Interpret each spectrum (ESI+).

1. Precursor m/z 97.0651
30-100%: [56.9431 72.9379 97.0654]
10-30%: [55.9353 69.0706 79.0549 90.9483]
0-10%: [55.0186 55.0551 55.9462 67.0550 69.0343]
Best ion formula, uncertain: C6H9O+. This spectrum alone may not be enough to confirm it. Much of the strong signal is not assigned to this ion.

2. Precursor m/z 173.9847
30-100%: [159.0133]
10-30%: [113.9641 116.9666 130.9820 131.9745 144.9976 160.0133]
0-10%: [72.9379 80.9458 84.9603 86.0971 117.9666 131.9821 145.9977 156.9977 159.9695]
Reads as inorganic or metal-containing ion. Confidence 0.80.

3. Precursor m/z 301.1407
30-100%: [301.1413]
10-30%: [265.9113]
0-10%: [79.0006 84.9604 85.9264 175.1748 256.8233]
Best ion formula, uncertain: C16H22NaO4+.

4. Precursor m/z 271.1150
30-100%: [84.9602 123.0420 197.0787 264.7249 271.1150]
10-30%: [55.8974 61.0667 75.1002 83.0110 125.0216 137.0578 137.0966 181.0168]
Peaks explained: 197.0787 C8H14NaO4+, 123.0420 C5H8NaO2+. Best ion formula, uncertain: C11H20NaO6+. Confidence 0.52.

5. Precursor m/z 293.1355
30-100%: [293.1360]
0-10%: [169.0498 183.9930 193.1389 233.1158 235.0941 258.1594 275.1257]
Peaks explained: 275.1257 C14H20NaO4+, 235.0941 C11H16NaO4+, 233.1158 C12H18NaO3+. Best ion formula, uncertain: C14H22NaO5+. Confidence 0.82.

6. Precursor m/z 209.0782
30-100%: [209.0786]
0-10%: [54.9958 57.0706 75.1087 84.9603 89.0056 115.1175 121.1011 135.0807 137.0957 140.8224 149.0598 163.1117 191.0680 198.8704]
Main product ions: 149.0598 C9H9O2+, 57.0706 C4H9+. Best ion formula, uncertain: C9H14NaO4+.

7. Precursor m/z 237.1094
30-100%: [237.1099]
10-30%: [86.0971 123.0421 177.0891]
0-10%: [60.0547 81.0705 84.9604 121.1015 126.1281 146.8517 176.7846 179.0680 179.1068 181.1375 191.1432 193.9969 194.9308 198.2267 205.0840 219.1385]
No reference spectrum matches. No formula scored well. Precursor loses CH4O to 205.0840, C2H4O2 to 177.0891. By mass alone: 121.1015 C9H13+, 81.0705 C6H9+.

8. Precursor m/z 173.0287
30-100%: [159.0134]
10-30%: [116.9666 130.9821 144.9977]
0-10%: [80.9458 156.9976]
Reads as magnesium adduct ion (MgC4H6N4ONa+). Confidence 0.83.

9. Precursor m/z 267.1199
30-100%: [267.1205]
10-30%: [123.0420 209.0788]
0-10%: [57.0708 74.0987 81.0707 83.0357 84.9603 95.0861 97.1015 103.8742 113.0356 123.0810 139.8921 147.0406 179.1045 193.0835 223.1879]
Fragment formulas: 209.0788 C9H14NaO4+, 179.1045 C9H16NaO2+, 123.0420 C5H8NaO2+, 95.0861 C7H11+. Best ion formula, uncertain: C12H20NaO5+. Confidence 0.63.

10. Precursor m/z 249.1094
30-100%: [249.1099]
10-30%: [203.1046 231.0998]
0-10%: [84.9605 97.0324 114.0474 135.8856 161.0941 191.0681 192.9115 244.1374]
Fragments: 231.0998 C12H16NaO3+, 203.1046 C11H16NaO2+, 191.0681 C9H12NaO3+, 161.0941 C9H14NaO+. Likely formula C12H18O4 ([M+Na]+, ion C12H18NaO4+). Confidence 0.72.

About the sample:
Acquired on: Q Exactive
Preparation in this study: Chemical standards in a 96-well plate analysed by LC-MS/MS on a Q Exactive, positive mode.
Study design: Chemical standards were run on a Q Exactive to build reference MS/MS spectra for a GNPS library using the MSMS-Chooser workflow. Each run is a well of a plate holding one standard; there is no experimental comparison.
Run details: material: chemical standard; run type: standard; method: positive mode, Q Exactive
Dataset: MSMS-Chooser - GNPS00004
